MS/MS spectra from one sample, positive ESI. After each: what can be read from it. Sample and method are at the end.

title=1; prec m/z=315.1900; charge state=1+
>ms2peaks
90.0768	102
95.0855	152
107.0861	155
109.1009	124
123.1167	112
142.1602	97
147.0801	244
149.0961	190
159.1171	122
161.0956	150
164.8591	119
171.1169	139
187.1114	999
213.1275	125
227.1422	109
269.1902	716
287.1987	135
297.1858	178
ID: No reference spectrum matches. No confident formula. Fragments with one fitting formula: 171.1169 C13H15+, 159.1171 C12H15+, 149.0961 C10H13O+, 123.1167 C9H15+, 109.1009 C8H13+, 107.0861 C8H11+, 95.0855 C7H11+. Observed at 5.5 min.

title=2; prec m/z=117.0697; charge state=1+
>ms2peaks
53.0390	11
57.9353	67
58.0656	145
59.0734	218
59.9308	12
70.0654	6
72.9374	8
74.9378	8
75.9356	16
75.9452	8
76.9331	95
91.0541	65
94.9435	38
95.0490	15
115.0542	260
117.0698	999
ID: The ion is C9H9+. This scan alone may not settle the call. Observed at 5.5 min.

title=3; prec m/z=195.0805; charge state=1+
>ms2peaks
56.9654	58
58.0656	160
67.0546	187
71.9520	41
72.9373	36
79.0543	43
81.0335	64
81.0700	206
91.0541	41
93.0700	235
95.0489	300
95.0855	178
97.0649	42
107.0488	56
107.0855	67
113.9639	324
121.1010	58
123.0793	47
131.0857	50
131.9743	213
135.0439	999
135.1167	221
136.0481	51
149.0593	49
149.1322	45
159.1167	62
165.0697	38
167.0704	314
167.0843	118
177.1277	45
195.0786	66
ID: Ion formula probably C14H11O+. Observed at 5.5 min.

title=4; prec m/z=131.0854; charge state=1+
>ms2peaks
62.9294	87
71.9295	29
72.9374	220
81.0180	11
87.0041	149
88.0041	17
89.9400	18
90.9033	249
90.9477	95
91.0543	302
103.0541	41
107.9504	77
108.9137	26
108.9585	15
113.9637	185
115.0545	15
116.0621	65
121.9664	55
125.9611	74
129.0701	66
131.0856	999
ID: Ion formula probably C10H11+. Observed at 5.6 min.

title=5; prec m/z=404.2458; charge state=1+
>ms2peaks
55.0547	32
67.0546	120 C5H7+
69.0702	32
81.0701	259 C6H9+
83.0855	66 C6H11+
93.0701	62 C7H9+
95.0855	295 C7H11+
97.1012	86 C7H13+
107.0852	22
109.1010	119 C8H13+
121.1012	85 C9H13+
123.1166	38
126.0219	360 C2H8NO3S+
135.1166	88 C10H15+
137.1322	26
240.1026	21
279.2315	999 C18H31O2+
280.2350	66
295.8849	20
312.1248	22
404.2466	73 C20H38NO5S+ (precursor)
ID: Tentatively the lipid FA 18:2;O amide of taurine (C20H37NO5S, [M+H]+). Estimated probability 0.67. Observed at 5.6 min.

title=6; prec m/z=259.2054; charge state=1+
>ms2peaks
57.9159	53
95.0854	146 C7H11+
105.0701	151 C8H9+
107.0858	81 C8H11+
119.0857	101 C9H11+
121.1013	80 C9H13+
129.0695	77 C10H9+
131.0854	252 C10H11+
133.1015	130 C10H13+
137.0945	63
143.0854	92 C11H11+
145.1013	304 C11H13+
147.1172	259 C11H15+
154.9399	65
159.1172	75 C12H15+
161.1324	124 C12H17+ (C6H10O lost)
171.1166	116 C13H15+ (C5H12O lost)
173.1332	159 C13H17+ (C5H10O lost)
199.1490	71 C15H19+ (C3H8O lost)
228.0477	589
233.9170	72
241.1947	300 C18H25+ (H2O lost)
259.2054	999 C18H27O+ (precursor)
ID: The ion is C18H27O+. Estimated probability 1.00. Observed at 5.6 min.

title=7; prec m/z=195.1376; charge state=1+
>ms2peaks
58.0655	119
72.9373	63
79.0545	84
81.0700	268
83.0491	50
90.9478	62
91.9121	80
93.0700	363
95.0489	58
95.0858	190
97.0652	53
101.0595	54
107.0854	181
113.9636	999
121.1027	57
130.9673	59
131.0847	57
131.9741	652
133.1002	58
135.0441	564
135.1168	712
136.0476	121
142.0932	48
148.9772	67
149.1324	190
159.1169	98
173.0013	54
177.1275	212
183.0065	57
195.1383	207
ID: Likely formula C12H18O2 ([M+H]+, ion C12H19O2+). Observed at 5.7 min.

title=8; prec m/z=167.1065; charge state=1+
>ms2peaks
67.0547	28
69.0702	37
79.0545	111 C6H7+ (C4H8O2 lost)
83.0494	111 C5H7O+ (C5H8O lost)
83.0858	49 C6H11+ (C4H4O2 lost)
84.9598	999
93.0698	154 C7H9+ (C3H6O2 lost)
95.0491	141 C6H7O+ (C4H8O lost)
97.0285	27
97.0646	35
102.9482	35
102.9704	155
103.9549	26
105.0702	49 C8H9+ (C2H6O2 lost)
107.0491	60 C7H7O+ (C3H8O lost)
107.0856	638 C8H11+ (C2H4O2 lost)
111.0442	26
111.0807	37
120.9805	30
121.1011	144 C9H13+ (CH2O2 lost)
124.0872	59
125.9638	44
131.0860	42 C10H11+ (2 H2O lost)
143.9672	102
149.0959	130 C10H13O+ (H2O lost)
149.1321	32
167.1071	242 C10H15O2+ (precursor)
ID: The ion is C10H15O2+. Estimated probability 0.99. Observed at 5.7 min.
Possible structures for C10H14O2 [M+H]+ (probability): 8-oxatricyclo[5.3.1.02,6]undecan-9-one, O=C1CC2CC(O1)C1CCCC21 (0.04) | 3-oxatricyclo[6.2.1.02,7]undecan-4-one, O=C1CCC2C3CCC(C3)C2O1 (0.03) | C=C(C)C1CC(=O)C2(C)OC2C1 (0.03) | something else (0.90)

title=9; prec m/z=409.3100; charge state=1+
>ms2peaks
81.0700	324 C6H9+
93.0699	263 C7H9+
95.0855	536 C7H11+
105.0696	230 C8H9+
107.0855	527 C8H11+
109.1012	403 C8H13+
111.0804	216 C7H11O+
119.0855	393 C9H11+
121.1012	579 C9H13+
123.0802	147 C8H11O+
133.1010	306 C10H13+
135.1167	405 C10H15+
145.1010	254 C11H13+
147.1169	445 C11H15+
149.1327	506 C11H17+
159.1170	361 C12H15+
161.1320	342 C12H17+
163.1478	203 C12H19+
173.1324	272 C13H17+
175.1480	353 C13H19+
177.1640	206 C13H21+
187.1482	278 C14H19+
189.1636	366 C14H21+
203.1795	220 C15H23+
213.1639	173 C16H21+
243.2107	130 C18H27+
244.2146	140
337.2519	312 C24H33O+ (C4H8O lost)
338.2560	652
349.2344	262
355.2632	675 C24H35O2+ (C4H6 lost)
356.2663	999
373.2716	260
374.2765	341
391.2998	278 C28H39O+ (H2O lost)
409.3102	948 C28H41O2+ (precursor)
ID: The ion is C28H41O2+. This scan alone may not settle the call. Estimated probability 0.98. Observed at 5.8 min.

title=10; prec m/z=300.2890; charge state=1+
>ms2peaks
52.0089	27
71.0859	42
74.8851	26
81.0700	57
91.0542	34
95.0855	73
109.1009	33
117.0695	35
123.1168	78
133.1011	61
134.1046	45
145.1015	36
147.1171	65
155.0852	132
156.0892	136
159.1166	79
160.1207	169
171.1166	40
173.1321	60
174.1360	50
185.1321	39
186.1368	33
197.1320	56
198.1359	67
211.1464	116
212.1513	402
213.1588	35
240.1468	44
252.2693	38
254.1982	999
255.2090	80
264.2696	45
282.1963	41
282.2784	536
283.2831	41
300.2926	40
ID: Likely formula C18H37NO2 ([M+H]+, ion C18H38NO2+). Much of the strong signal is not assigned to this ion. Observed at 5.9 min.

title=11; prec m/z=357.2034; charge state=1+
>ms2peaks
81.0700	68 C6H9+
83.0856	57 C6H11+
91.0545	36 C7H7+
95.0854	68 C7H11+
107.0858	49 C8H11+
119.0855	42 C9H11+
128.1434	77
129.9413	36
135.1170	53 C10H15+
147.1169	49 C11H15+
149.1329	46 C11H17+
198.0317	37
214.9570	32
225.8850	32
357.2042	999 C20H30NaO4+ (precursor)
ID: Ion formula probably C20H30NaO4+. Estimated probability 0.54. Observed at 6.0 min.

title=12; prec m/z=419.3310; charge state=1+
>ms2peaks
55.0092	69
62.9579	54
81.0703	133 C6H9+
93.0699	127 C7H9+
95.0856	387 C7H11+
107.0858	280 C8H11+
109.1011	149 C8H13+
119.0857	235 C9H11+
123.1166	72 C9H15+
131.0856	80 C10H11+
133.1010	306 C10H13+
145.1014	279 C11H13+
147.1167	122 C11H15+
149.1325	71 C11H17+
157.1017	98 C12H13+
159.1164	166 C12H15+
161.1322	154 C12H17+
161.8943	67
171.1165	97 C13H15+
173.1321	143 C13H17+
185.1330	90 C14H17+
187.1482	97 C14H19+
199.1488	86 C15H19+
201.1625	139
203.1790	157 C15H23+
213.1635	83 C16H21+
366.8203	79
419.3304	999 C30H43O+ (precursor)
ID: Ion formula probably C30H43O+. Estimated probability 0.76. Observed at 6.0 min.

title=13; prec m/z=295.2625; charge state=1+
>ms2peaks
55.0547	340 C4H7+
57.0703	163 C4H9+
67.0545	507 C5H7+
69.0701	630 C5H9+
71.0858	338 C5H11+
79.0547	230 C6H7+
81.0334	112 C5H5O+
81.0700	818 C6H9+
83.0855	483 C6H11+
93.0699	502 C7H9+
95.0491	118 C6H7O+
95.0855	876 C7H11+
97.0647	303 C6H9O+
97.1012	600 C7H13+
105.0700	154 C8H9+
107.0853	375 C8H11+
109.1015	579 C8H13+
111.0804	137 C7H11O+
111.1169	106 C8H15+
119.0856	133 C9H11+
121.1010	561 C9H13+
123.1168	286 C9H15+
125.0960	113 C8H13O+
133.1009	382 C10H13+
135.1168	299 C10H15+
137.1324	112 C10H17+
139.1118	109 C9H15O+
147.1170	294 C11H15+
149.1327	433 C11H17+
151.1123	234 C10H15O+
161.1326	145 C12H17+
165.1270	301 C11H17O+
245.2267	483 C18H29+ (CH6O2 lost)
249.2205	123 C17H29O+ (C2H6O lost)
263.2370	256 C18H31O+ (CH4O lost)
277.2155	999
ID: The ion is C19H35O2+. Likely class: Fatty Acyls. Estimated probability 1.00. Observed at 6.0 min.

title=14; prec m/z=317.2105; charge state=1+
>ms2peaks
81.0699	63 C6H9+
93.0699	45 C7H9+
95.0852	55 C7H11+
97.0644	42 C6H9O+
98.9839	68
107.0855	61 C8H11+
109.0283	56 C6H5O2+
109.0652	38 C7H9O+
119.0856	59 C9H11+
123.1162	53 C9H15+
135.1169	43 C10H15+
159.1162	48 C12H15+
187.1118	190 C13H15O+
188.1156	184
242.7479	48
253.1951	66 C19H25+ (CH2O2 + H2O lost)
261.0533	45
271.2056	229 C19H27O+ (CH2O2 lost)
299.1996	74 C20H27O2+ (H2O lost)
317.2102	999 C20H29O3+ (precursor)
ID: Likely formula C20H28O3 ([M+H]+, ion C20H29O3+). Estimated probability 0.71. Observed at 6.0 min.
Possible structures for C20H28O3 [M+H]+ (probability): Rosenonolactone, C=CC1(C)CCC2(C)C(C1)C(=O)CC1C3(C)CCCC12OC3=O (0.13) | C=C1CCC2C(C)(C(=O)O)CCCC2(C)C1CCc1ccoc1 (0.10) | C=C1C(=O)C23CCC4C(C)(C(=O)O)CCCC4(C)C2CCC1C3 (0.09) | C=CC1(C)CC2CCC3C(C)(C(=O)O)CCCC3(C)C2=CC1=O (0.07) | 12-hydroxy-kaura-9(11),16-dien-18-oic acid, C=C1CC23CCC4C(C)(C(=O)O)CCCC4(C)C2=CC(O)C1C3 (0.06) | something else (0.55)

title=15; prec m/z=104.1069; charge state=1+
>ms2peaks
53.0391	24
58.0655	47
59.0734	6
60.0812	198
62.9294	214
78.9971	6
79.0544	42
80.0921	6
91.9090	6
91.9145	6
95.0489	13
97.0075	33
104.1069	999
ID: The ion is C5H14NO+. May be an in-source fragment. Observed at 6.0 min.

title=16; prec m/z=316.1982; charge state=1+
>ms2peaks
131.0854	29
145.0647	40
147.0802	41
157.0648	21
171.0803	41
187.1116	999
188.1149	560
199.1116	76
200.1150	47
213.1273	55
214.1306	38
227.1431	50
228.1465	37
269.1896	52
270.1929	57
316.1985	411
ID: Tentatively CC(C)c1ccc2c(c1)C(=O)CC1C(C)(C(=O)O)CCCC21C (C20H26O3, [M+H]+). The selected precursor is its M+1 isotope peak. Estimated probability 0.54. Observed at 6.1 min.

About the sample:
Species: Mus musculus
Instrument: Q Exactive
Setting: chronic disruption of rhythms
Time: day 48
Method: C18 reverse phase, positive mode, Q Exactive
Latitude and longitude as deposited: 40.10 N, 107.25 W
Treatment: vehicle (borate-buffered saline)
Material: feces
Strain: C57BL/6N
Social defeat: SD
Project: ONR Primary - Stool
Accession: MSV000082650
